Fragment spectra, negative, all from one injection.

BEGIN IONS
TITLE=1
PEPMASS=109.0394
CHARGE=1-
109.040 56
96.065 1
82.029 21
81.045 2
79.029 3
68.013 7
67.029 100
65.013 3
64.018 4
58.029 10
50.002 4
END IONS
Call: Mass differences fit HCN to 82.029, C2H2O to 67.029. Elutes at 733 s. Collision energy 35.

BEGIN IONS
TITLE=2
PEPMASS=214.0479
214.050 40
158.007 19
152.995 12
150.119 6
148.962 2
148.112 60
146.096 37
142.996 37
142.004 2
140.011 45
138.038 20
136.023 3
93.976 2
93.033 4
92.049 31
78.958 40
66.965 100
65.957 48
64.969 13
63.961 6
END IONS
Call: Tentative composition C5H13NO6P-. The spectrum may be mixed. Elutes at 735 s. Collision energy 35.

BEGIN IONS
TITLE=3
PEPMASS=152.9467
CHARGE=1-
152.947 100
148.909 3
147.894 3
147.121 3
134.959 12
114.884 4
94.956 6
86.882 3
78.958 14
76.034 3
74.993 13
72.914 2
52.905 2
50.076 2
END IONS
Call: Reads as inorganic or metal-containing ion. Confidence 0.65. Elutes at 737 s. Collision energy 35.

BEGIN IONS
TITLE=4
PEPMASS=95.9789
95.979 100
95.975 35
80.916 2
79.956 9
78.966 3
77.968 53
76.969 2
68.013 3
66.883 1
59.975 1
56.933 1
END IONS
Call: Reads as inorganic or metal-containing ion. Confidence 0.80. Elutes at 739 s. Collision energy 35.

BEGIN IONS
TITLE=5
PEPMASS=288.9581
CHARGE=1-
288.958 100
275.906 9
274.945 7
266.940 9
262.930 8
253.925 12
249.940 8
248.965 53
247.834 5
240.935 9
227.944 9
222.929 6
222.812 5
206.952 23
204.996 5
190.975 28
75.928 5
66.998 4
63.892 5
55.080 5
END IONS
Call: Reads as inorganic or metal-containing ion. Confidence 0.80. Elutes at 732 s. Collision energy 35.

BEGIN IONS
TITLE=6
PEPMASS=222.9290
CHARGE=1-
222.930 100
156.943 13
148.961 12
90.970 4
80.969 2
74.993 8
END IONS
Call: Reads as inorganic or metal-containing ion. Confidence 0.80. Elutes at 740 s. Collision energy 35.

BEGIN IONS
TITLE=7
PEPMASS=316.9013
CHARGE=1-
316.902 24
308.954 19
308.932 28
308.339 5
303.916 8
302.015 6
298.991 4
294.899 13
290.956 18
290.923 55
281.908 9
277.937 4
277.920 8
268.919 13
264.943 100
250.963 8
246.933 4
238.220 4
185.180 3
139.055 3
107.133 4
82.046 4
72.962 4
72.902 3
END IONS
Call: Reads as inorganic or metal-containing ion. Confidence 0.80. Elutes at 724 s. Collision energy 35.

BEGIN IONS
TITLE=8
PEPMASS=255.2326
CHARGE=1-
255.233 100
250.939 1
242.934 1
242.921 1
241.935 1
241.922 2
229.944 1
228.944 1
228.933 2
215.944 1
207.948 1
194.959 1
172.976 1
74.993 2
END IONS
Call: Ion formula C16H31O2-; adduct and structure open. Elutes at 733 s. Collision energy 35.

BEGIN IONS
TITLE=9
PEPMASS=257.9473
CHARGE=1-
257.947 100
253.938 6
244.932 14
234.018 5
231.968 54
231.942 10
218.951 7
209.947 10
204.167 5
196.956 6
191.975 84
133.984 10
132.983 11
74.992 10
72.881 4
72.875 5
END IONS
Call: Reads as inorganic or metal-containing ion. Confidence 0.80. Elutes at 728 s. Collision energy 35.

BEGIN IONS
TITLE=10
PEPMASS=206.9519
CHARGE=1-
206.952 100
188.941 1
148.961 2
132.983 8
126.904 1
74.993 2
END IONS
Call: Reads as inorganic or metal-containing ion. This scan alone may not settle the call. Confidence 0.78. Elutes at 733 s. Collision energy 35.

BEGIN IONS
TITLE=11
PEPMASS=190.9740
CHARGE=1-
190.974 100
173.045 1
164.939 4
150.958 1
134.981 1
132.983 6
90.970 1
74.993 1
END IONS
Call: Reads as inorganic or metal-containing ion. Confidence 0.80. Elutes at 730 s. Collision energy 35.

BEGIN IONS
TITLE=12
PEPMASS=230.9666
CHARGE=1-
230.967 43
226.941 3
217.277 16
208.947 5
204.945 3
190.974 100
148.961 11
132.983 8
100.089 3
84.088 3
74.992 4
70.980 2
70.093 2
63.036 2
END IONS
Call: Reads as inorganic or metal-containing ion. Confidence 0.80. Elutes at 729 s. Collision energy 35.

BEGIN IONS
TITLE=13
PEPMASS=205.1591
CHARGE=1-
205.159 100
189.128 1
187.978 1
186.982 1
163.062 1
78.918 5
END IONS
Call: Tentative composition C14H21O-. This scan alone may not settle the call. Elutes at 741 s. Collision energy 35.

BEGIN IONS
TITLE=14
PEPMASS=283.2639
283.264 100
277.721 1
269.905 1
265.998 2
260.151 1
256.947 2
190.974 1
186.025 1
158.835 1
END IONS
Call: Tentative composition C18H35O2-. Elutes at 739 s. Collision energy 35.

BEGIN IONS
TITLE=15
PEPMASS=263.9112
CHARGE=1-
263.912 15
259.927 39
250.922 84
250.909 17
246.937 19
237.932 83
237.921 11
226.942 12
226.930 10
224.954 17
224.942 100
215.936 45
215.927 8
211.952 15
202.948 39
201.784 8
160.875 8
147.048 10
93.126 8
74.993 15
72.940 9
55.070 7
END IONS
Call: Reads as inorganic or metal-containing ion. Confidence 0.80. Elutes at 729 s. Collision energy 35.

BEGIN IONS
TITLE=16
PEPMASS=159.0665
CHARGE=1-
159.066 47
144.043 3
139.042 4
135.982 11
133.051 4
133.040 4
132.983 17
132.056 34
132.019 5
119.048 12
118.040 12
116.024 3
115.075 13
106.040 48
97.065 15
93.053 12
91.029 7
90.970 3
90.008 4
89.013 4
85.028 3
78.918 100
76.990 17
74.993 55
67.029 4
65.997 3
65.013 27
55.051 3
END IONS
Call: Tentative composition C7H11O4-. This scan alone may not settle the call. Some main peaks are unassigned, so the spectrum may be mixed. Elutes at 732 s. Collision energy 35.

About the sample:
Mass spectrometer: Q Exactive
Method: HILIC negative mode DDA
Latitude and longitude as deposited: 48.15 N, 123.01 W
Treatment: 13C7,15N-labelled homarine
Time: 48 hours
Setting: Puget Sound seawater, 8 m depth, summer
Material: marine particulate matter on filter
Dose: 90 nM
Project: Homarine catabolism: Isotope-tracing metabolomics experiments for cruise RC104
